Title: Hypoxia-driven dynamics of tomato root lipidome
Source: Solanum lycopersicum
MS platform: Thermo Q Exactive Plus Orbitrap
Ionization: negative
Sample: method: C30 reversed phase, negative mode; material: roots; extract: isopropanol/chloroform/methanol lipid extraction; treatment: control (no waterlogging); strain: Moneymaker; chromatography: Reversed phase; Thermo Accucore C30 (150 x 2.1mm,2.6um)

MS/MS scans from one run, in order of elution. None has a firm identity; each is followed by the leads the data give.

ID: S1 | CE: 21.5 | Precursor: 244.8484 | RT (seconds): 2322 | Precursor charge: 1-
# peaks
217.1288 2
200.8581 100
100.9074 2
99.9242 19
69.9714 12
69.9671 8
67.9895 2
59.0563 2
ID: Reads as inorganic or metal-containing ion. A better scan would help confirm this.

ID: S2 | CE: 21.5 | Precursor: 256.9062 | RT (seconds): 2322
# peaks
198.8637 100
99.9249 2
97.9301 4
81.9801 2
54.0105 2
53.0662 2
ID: Reads as inorganic or metal-containing ion. A better scan would help confirm this.

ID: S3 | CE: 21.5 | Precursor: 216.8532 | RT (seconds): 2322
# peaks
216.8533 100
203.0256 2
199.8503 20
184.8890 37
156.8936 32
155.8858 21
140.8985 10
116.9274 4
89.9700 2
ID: Reads as inorganic or metal-containing ion. The spectrum may be mixed.

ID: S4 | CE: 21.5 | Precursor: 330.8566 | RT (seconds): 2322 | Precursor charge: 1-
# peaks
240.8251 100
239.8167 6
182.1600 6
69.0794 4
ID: Reads as inorganic or metal-containing ion.

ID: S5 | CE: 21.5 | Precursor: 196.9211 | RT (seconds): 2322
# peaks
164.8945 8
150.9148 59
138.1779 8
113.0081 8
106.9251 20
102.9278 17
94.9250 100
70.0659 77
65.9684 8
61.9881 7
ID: Reads as inorganic or metal-containing ion. A better scan would help confirm this.

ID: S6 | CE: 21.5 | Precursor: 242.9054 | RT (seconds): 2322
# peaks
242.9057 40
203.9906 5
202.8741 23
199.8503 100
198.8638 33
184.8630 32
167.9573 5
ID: Reads as inorganic or metal-containing ion.

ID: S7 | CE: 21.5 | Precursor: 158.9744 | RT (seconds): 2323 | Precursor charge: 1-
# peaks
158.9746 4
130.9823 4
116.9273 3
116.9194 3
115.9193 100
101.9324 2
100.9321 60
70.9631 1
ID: Reads as inorganic or metal-containing ion.

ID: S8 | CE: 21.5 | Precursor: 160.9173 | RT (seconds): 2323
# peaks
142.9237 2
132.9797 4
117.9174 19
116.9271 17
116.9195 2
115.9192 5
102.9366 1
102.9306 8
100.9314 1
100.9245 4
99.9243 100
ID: Reads as inorganic or metal-containing ion.

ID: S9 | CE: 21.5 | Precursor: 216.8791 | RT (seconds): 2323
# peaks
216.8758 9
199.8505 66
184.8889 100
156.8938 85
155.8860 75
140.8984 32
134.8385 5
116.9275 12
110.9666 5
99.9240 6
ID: Reads as inorganic or metal-containing ion. The spectrum may be mixed.

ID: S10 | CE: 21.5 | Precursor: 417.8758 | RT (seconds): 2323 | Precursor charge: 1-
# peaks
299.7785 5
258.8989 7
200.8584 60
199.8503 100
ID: Reads as inorganic or metal-containing ion.

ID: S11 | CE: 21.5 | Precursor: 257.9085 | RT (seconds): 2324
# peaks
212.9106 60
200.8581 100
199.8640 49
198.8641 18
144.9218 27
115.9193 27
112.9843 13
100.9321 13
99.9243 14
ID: Reads as inorganic or metal-containing ion.

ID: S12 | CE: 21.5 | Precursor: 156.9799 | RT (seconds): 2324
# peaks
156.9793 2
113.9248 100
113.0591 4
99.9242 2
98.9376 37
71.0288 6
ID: Reads as inorganic or metal-containing ion.

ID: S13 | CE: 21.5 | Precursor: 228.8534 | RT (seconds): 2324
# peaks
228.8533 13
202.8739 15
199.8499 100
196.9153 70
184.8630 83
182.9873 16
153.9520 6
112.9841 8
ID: Reads as inorganic or metal-containing ion. The spectrum may be mixed.

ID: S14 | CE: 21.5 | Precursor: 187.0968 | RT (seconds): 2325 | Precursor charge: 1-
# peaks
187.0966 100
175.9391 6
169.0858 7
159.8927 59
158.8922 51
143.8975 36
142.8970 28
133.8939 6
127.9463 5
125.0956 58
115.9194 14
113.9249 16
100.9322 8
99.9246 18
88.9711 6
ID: Reads as inorganic or metal-containing ion. A better scan would help confirm this.

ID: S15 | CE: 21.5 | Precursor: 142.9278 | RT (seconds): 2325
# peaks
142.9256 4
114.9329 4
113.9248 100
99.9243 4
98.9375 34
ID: Reads as inorganic or metal-containing ion.

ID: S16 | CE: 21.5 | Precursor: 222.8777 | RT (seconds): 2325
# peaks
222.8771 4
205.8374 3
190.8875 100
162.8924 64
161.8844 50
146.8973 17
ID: Reads as inorganic or metal-containing ion.

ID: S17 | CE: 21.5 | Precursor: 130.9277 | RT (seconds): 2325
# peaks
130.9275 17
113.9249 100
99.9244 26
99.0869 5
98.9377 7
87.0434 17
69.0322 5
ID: Reads as inorganic or metal-containing ion.

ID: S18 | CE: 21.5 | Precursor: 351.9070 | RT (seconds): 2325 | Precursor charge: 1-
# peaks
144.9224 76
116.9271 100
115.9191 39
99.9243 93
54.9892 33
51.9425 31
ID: Reads as inorganic or metal-containing ion.

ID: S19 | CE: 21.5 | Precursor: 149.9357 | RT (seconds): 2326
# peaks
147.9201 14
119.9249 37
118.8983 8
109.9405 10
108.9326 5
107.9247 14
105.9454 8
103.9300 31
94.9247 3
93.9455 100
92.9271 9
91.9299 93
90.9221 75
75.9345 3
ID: Reads as inorganic or metal-containing ion.

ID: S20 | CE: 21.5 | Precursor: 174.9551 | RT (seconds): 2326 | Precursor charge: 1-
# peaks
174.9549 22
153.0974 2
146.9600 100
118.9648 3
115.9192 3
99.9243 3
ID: Reads as inorganic or metal-containing ion.

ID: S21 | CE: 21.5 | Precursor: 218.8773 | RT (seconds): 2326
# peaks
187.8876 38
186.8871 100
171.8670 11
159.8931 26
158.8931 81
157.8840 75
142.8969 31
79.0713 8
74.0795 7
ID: Reads as inorganic or metal-containing ion.

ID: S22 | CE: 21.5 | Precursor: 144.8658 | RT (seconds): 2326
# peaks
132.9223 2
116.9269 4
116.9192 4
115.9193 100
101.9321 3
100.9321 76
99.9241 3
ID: Reads as inorganic or metal-containing ion. The spectrum may be mixed.

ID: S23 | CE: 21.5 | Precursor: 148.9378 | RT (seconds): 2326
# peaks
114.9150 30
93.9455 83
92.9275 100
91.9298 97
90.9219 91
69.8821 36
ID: Reads as inorganic or metal-containing ion. The spectrum may be mixed.

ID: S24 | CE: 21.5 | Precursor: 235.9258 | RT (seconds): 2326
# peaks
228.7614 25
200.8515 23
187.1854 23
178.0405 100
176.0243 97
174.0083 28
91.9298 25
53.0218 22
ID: Reads as inorganic or metal-containing ion. A better scan would help confirm this.

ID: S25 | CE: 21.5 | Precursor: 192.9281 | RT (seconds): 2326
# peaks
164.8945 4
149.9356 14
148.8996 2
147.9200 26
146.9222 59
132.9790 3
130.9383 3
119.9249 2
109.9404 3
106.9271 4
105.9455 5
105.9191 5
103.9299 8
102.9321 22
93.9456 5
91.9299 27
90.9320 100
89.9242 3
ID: Reads as inorganic or metal-containing ion.
